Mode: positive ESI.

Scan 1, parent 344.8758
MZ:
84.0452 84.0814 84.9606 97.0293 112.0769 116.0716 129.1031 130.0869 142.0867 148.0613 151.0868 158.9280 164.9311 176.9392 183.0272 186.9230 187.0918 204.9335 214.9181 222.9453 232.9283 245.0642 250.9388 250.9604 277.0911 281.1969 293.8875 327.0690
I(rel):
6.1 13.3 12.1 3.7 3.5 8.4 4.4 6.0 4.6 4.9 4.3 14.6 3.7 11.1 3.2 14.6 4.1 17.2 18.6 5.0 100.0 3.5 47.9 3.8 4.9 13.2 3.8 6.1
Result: Likely inorganic or metal-containing ion. tR 0.3 min.

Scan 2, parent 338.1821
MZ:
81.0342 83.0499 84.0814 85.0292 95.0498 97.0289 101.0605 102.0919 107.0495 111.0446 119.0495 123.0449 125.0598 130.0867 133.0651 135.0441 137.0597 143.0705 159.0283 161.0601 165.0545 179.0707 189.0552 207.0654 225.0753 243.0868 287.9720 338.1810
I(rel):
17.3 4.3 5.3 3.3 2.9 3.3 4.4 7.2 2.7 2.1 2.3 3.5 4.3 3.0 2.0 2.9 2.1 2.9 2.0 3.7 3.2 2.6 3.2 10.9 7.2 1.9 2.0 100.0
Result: Fragments with one fitting formula: 125.0598 C7H9O2+, 102.0919 C5H12NO+, 101.0605 C5H9O2+, 84.0814 C5H10N+, 81.0342 C5H5O+. tR 0.4 min.

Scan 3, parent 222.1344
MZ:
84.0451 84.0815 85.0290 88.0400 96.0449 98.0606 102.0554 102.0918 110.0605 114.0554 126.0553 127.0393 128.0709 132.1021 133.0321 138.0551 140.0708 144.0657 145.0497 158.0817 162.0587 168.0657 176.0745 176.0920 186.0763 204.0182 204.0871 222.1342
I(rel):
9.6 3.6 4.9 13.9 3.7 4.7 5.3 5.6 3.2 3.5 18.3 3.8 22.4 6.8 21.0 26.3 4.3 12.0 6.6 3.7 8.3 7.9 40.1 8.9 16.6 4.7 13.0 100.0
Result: Precursor loses C2H6O to 176.0920. Fragments with one fitting formula: 132.1021 C6H14NO2+, 102.0918 C5H12NO+, 102.0554 C4H8NO2+, 88.0400 C3H6NO2+, 84.0815 C5H10N+. tR 0.4 min.

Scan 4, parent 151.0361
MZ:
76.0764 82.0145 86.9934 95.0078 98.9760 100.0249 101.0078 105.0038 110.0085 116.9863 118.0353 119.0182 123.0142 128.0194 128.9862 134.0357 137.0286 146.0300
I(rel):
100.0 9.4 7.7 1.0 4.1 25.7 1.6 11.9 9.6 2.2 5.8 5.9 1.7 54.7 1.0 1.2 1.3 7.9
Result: Likely magnesium adduct ion: MgC5H7N2O2+. A better scan would help confirm this. tR 0.4 min.

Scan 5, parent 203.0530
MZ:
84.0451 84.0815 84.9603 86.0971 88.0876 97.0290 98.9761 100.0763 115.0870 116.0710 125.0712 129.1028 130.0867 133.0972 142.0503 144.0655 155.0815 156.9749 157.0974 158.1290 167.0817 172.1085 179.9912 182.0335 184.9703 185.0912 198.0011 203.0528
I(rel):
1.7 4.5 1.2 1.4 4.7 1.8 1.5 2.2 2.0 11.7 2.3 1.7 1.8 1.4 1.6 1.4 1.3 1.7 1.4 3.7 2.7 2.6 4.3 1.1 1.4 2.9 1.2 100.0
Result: Fragments with one fitting formula: 84.0451 C4H6NO+. tR 0.4 min.

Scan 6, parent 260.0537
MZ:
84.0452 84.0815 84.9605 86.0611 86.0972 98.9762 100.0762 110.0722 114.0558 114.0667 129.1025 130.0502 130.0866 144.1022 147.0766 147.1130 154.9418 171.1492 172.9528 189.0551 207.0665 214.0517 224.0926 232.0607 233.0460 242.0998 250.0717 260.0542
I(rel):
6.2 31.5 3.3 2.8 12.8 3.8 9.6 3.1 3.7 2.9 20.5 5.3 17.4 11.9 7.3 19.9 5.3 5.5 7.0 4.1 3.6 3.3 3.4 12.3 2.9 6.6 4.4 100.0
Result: Fragments with one fitting formula: 130.0502 C5H8NO3+, 114.0667 C4H8N3O+, 114.0558 C5H8NO2+, 100.0762 C5H10NO+, 84.0452 C4H6NO+. tR 0.4 min.

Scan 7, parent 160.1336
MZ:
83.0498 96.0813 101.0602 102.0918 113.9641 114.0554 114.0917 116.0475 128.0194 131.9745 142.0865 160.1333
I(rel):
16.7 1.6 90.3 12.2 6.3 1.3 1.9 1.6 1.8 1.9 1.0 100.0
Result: C8H18NO2+; most likely C8H18NO2 as [M]+. No structure assigned. tR 0.4 min.
Ranked candidates for C8H18NO2 [M]+: (2-hydroxy-4-oxopentyl)-trimethylazanium, CC(=O)CC(O)C[N+](C)(C)C: 0.46 | something else: 0.54

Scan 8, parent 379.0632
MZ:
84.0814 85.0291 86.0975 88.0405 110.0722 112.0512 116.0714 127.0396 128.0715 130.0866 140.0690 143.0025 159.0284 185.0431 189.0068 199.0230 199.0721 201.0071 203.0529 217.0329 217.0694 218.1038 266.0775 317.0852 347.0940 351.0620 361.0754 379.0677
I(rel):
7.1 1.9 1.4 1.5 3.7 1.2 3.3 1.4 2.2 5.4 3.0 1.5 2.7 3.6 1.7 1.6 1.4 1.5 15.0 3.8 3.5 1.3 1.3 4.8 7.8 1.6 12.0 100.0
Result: Fragments with one fitting formula: 130.0866 C6H12NO2+, 128.0715 C6H10NO2+, 116.0714 C5H10NO2+, 85.0291 C4H5O2+, 84.0814 C5H10N+. tR 0.4 min.

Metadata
Organism or sample type: Mus musculus
Instrument: Q Exactive
Preparation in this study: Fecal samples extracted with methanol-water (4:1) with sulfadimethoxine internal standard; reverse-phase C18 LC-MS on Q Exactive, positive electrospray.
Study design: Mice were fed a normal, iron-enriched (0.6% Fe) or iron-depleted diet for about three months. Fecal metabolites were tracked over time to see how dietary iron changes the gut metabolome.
Time: day 82
Treatment: iron-enriched diet (0.6% Fe)
Method: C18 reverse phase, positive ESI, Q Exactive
Extract: methanol-water (4:1)
Material: feces
Health: healthy
Project: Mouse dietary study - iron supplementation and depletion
